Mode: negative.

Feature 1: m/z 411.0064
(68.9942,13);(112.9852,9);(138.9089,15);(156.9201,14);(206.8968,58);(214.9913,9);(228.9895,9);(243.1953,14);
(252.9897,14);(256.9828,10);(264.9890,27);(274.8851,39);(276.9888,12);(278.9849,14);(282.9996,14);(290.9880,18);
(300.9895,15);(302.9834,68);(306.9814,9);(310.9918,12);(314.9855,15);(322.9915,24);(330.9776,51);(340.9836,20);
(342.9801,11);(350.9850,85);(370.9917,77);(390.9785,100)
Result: Reads as inorganic or metal-containing ion. A better scan would help confirm this. The spectrum may be mixed. Retention 407 s. Collision energy 40.

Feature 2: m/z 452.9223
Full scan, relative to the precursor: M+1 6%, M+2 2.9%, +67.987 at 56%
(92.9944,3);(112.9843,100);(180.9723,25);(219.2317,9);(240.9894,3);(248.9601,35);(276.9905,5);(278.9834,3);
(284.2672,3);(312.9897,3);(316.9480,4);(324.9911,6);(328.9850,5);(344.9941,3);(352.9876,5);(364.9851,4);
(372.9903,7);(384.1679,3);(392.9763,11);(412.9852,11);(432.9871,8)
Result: Reads as inorganic or metal-containing ion. Retention 407 s. Collision energy 40.

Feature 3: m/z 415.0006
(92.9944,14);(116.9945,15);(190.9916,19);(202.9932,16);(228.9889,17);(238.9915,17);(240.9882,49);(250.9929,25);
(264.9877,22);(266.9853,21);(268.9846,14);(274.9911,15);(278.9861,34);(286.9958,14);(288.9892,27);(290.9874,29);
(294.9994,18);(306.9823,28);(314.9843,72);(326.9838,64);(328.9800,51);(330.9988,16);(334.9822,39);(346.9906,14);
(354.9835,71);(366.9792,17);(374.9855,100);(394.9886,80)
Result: Reads as inorganic or metal-containing ion. A better scan would help confirm this. The spectrum may be mixed. Retention 407 s. Collision energy 40.

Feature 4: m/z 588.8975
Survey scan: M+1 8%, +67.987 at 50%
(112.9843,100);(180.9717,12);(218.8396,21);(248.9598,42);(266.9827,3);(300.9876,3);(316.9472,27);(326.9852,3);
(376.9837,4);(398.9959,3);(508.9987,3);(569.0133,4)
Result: Reads as inorganic or metal-containing ion. Retention 407 s. Collision energy 40.

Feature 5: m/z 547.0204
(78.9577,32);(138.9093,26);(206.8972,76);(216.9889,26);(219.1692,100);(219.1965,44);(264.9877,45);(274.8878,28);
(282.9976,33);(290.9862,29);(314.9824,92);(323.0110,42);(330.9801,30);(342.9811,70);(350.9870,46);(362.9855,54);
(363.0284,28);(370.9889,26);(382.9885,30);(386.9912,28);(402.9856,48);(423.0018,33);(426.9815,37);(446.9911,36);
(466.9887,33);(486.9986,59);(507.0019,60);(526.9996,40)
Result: Losses from the precursor: C2H4O2 to 486.9986. The spectrum may be mixed. Retention 407 s. Collision energy 40.

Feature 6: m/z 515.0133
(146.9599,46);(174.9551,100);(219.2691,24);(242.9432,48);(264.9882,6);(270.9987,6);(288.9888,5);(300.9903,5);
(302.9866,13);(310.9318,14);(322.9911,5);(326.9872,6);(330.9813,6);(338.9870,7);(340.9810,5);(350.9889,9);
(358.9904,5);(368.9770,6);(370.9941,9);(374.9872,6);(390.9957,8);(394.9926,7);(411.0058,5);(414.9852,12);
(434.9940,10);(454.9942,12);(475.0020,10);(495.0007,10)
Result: Reads as inorganic or metal-containing ion. A better scan would help confirm this. The spectrum may be mixed. Retention 409 s. Collision energy 40.

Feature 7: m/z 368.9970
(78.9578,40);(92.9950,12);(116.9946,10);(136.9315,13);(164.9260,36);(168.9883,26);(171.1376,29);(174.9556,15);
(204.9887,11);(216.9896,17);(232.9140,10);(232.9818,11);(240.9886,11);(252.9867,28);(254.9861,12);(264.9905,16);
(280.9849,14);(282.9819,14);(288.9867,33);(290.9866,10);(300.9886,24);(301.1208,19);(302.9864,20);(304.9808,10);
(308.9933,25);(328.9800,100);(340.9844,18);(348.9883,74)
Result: Losses from the precursor: HF to 348.9883. The spectrum may be mixed. Retention 410 s. Collision energy 40.

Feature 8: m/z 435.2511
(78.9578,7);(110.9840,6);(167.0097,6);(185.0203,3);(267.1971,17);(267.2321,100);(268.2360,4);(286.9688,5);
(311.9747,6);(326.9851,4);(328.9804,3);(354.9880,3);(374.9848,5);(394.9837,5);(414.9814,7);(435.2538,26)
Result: Likely formula C21H41O7P ([M-H]-, ion C21H40O7P-). Likely class: Glycerophospholipids. A better scan would help confirm this. The spectrum may be mixed. Retention 411 s. Collision energy 40.
Candidates for C21H41O7P [M-H]-, with the chance of each: CCCCCCCC=CCCCCCCCC(=O)OCC(O)COP(=O)(O)OC (in silico): 0.10; something else: 0.90
Assigned peaks: 435.2538 C21H40O7P- (precursor); 267.2321 C17H31O2-; 167.0097 C4H8O5P-; 110.9840 CH4O4P-; 78.9578 O3P-

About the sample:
Species: Edwardsiella tarda
MS platform: Agilent 6470A
Treatment: control (no arginine)
Time: 5 h
Strain: ATCC 15947
Material: Bacterial cells
Medium: M9 minimal medium
Run details: chromatography: Normal phase; Agilent ZORBAX Eclipse Plus C18 (100 x 2.1 mm, 3.5 µm)
Title: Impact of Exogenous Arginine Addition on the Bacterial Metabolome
